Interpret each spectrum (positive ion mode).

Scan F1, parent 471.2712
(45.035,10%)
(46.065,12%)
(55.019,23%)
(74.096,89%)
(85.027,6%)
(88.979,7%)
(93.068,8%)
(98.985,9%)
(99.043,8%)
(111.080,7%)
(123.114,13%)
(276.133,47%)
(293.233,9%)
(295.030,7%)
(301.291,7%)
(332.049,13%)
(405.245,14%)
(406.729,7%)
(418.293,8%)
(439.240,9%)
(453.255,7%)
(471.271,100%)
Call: Tentative composition C26H40NaO6+. Another ion of the same compound would help confirm this. tR 642 s.

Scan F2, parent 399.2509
(41.038,3%)
(45.034,100%) (C2H5O+)
(55.054,14%) (C4H7+)
(57.070,32%) (C4H9+)
(83.084,10%)
(85.065,3%)
(98.984,6%) (H4O4P+)
(101.095,28%) (C6H13O+)
(143.011,9%) (C2H8O5P+)
(199.072,43%) (C6H16O5P+)
(199.144,3%)
(299.159,8%)
Call: Likely Tri(butoxyethyl)phosphate, CCCCOCCOP(=O)(OCCOCCCC)OCCOCCCC (C18H39O7P, [M+H]+). Class: Organic phosphoric acids and derivatives. tR 643 s.
Possible structures for C18H39O7P [M+H]+ (probability): Tri(butoxyethyl)phosphate, CCCCOCCOP(=O)(OCCOCCCC)OCCOCCCC, p=0.85; tris[2-(2-methylpropoxy)ethyl] phosphate, CC(C)COCCOP(=O)(OCCOCC(C)C)OCCOCC(C)C, p=0.05; none of these, p=0.10

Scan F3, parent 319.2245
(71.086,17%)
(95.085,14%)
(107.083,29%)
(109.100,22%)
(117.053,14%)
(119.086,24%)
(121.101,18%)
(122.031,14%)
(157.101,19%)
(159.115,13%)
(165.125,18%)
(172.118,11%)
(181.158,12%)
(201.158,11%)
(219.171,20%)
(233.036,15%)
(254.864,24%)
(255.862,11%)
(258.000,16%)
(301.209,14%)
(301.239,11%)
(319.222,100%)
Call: Low-mass fragments fit 172.118 C6H14N5O+, 157.101 C12H13+, 121.101 C9H13+, 119.086 C9H11+, 95.085 C7H11+. tR 644 s.

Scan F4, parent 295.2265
(43.018,35%) (C2H3O+)
(57.069,51%) (C4H9+)
(67.054,84%) (C5H7+)
(69.070,81%) (C5H9+)
(79.053,82%) (C6H7+)
(81.034,37%) (C5H5O+)
(81.070,100%) (C6H9+)
(83.049,34%) (C5H7O+)
(91.054,39%) (C7H7+)
(95.049,56%) (C6H7O+)
(95.085,49%) (C7H11+)
(97.101,31%) (C7H13+)
(105.069,33%) (C8H9+)
(107.085,72%) (C8H11+)
(109.100,63%) (C8H13+)
(119.085,36%) (C9H11+)
(121.100,48%)
(133.100,50%) (C10H13+)
(135.114,32%)
(151.111,93%) (C10H15O+)
(161.132,35%) (C12H17+)
(277.214,59%)
Call: Tentatively the lipid FA 18:3;O (C18H30O3, [M+H]+). tR 646 s.

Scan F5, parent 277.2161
(55.054,81%) (C4H7+)
(57.070,23%) (C4H9+)
(67.055,59%) (C5H7+)
(69.070,67%) (C5H9+)
(79.054,92%) (C6H7+)
(81.033,52%) (C5H5O+)
(81.069,98%) (C6H9+)
(83.085,21%) (C6H11+)
(91.054,22%) (C7H7+)
(93.070,72%) (C7H9+)
(95.049,35%) (C6H7O+)
(95.084,41%)
(105.068,29%)
(107.084,100%)
(109.100,52%) (C8H13+)
(121.099,73%)
(125.095,31%) (C8H13O+)
(133.101,44%) (C10H13+)
(135.116,42%) (C10H15+)
(149.130,30%)
(151.111,36%) (C10H15O+)
(277.214,28%) (precursor)
Call: Composition C18H29O2+; not identified further. tR 646 s.

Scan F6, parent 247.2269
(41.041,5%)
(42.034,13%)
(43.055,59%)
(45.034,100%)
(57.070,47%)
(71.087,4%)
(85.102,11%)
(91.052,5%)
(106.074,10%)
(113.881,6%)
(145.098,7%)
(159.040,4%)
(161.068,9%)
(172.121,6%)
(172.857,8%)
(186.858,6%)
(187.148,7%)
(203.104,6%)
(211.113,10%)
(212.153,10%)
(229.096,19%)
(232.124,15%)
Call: Low-mass fragments fit 85.102 C6H13+, 57.070 C4H9+, 45.034 C2H5O+, 43.055 C3H7+, 42.034 C2H4N+. tR 647 s.

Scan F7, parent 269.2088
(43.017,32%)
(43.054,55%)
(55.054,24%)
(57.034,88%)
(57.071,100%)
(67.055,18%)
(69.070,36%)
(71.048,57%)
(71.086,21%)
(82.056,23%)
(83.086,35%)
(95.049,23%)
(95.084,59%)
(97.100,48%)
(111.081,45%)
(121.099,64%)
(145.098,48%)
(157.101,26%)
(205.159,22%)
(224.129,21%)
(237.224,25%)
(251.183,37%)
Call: Low-mass fragments fit 71.086 C5H11+, 69.070 C5H9+, 57.034 C3H5O+, 55.054 C4H7+, 43.054 C3H7+, 43.017 C2H3O+. tR 648 s.

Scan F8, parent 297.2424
(55.054,41%) (C4H7+)
(57.070,75%) (C4H9+)
(67.055,68%) (C5H7+)
(71.086,77%) (C5H11+)
(81.070,100%) (C6H9+)
(83.086,78%) (C6H11+)
(93.069,39%) (C7H9+)
(95.085,98%) (C7H11+)
(97.064,38%) (C6H9O+)
(97.100,84%) (C7H13+)
(99.080,44%) (C6H11O+)
(107.086,46%) (C8H11+)
(109.100,89%) (C8H13+)
(121.101,39%) (C9H13+)
(123.115,62%)
(125.094,28%)
(127.111,24%) (C8H15O+)
(135.115,67%)
(183.135,29%)
(261.221,25%) (C18H29O+ loss of 2 H2O)
(279.231,26%) (C18H31O2+ loss of H2O)
(281.052,45%)
Call: Tentatively the lipid FA 18:1;O2 (C18H34O4, [M+H-H2O]+). tR 654 s.

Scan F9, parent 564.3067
(46.066,4%)
(71.073,4%)
(71.086,3%)
(86.096,16%) (C5H12N+)
(100.112,4%)
(104.107,100%) (C5H14NO+)
(105.108,11%)
(146.982,6%) (C2H5NaO4P+)
(177.114,5%)
(184.067,4%)
(221.007,4%)
(249.083,4%)
(286.214,4%)
(309.183,4%)
(335.271,6%)
(390.263,4%)
(489.260,4%)
(503.747,4%)
(505.232,92%) (C25H39NaO7P+ loss of C3H9N)
(506.236,6%)
(529.347,7%)
(564.302,50%) (precursor)
Call: Probably LPC 20:5, C28H48NO7P, as [M+Na]+. Another ion of the same compound would help confirm this. tR 660 s.

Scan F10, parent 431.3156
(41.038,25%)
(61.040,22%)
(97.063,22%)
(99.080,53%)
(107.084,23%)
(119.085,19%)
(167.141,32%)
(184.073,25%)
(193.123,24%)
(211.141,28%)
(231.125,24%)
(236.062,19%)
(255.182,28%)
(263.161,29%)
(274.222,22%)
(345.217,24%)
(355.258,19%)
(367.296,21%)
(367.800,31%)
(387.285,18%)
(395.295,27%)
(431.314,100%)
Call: Precursor loses 2 H2O to 395.295. Low-mass fragments fit 119.085 C9H11+, 41.038 C3H5+. tR 662 s.

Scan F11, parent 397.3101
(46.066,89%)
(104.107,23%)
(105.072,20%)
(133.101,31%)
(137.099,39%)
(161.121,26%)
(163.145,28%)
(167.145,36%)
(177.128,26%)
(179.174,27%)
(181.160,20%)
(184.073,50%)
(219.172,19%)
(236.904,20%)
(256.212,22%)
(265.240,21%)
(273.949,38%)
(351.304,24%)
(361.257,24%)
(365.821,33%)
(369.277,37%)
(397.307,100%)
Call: Precursor loses C2H4 to 369.277, CH2O2 to 351.304. Low-mass fragments fit 133.101 C10H13+, 104.107 C5H14NO+, 46.066 C2H8N+. Commonly read as 104.107 (choline), though other structures fit. tR 662 s.

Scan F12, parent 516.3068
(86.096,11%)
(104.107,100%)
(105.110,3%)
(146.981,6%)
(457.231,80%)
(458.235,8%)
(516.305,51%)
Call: Precursor loses C3H9N to 457.231. Ranked ion formulas (unconfirmed): C24H48NNaO7P+ 0.57; C28H42N3O6+ 0.17. If right, neutral C24H48NO7P, [M+Na]+. Assuming C24H48NNaO7P+: peaks explained: 457.231 C21H39NaO7P+, 146.981 C2H5NaO4P+, 104.107 C5H14NO+, 86.096 C5H12N+. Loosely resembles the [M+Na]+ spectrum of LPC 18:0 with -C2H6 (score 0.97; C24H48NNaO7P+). tR 665 s.

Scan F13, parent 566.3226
(86.096,10%) (C5H12N+)
(104.107,100%) (C5H14NO+)
(146.982,3%)
(507.248,75%) (C25H41NaO7P+ loss of C3H9N)
(508.251,7%)
(566.321,60%) (precursor)
Call: Probably LPC 20:4, C28H50NO7P, as [M+Na]+. tR 673 s.

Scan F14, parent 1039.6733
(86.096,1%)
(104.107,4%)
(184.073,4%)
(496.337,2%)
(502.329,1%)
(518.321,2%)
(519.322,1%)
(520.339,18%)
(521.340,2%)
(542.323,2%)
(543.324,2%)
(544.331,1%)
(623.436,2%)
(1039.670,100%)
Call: Tentative composition C52H101N2O14P2+. tR 674 s.

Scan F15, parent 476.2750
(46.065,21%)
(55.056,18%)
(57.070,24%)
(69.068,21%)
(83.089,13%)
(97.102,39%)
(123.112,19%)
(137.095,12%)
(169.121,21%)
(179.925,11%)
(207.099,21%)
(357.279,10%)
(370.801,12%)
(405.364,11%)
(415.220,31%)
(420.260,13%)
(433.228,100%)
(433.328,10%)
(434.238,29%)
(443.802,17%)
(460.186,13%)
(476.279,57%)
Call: Low-mass fragments fit 97.102 C7H13+, 57.070 C4H9+, 46.065 C2H8N+. tR 680 s.

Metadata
Sample origin: Homo sapiens
Mass spectrometer: 6545 Q-TOF LC/MS
Sample metadata: dose: 5 uL injection; method: reversed-phase LC
Dataset: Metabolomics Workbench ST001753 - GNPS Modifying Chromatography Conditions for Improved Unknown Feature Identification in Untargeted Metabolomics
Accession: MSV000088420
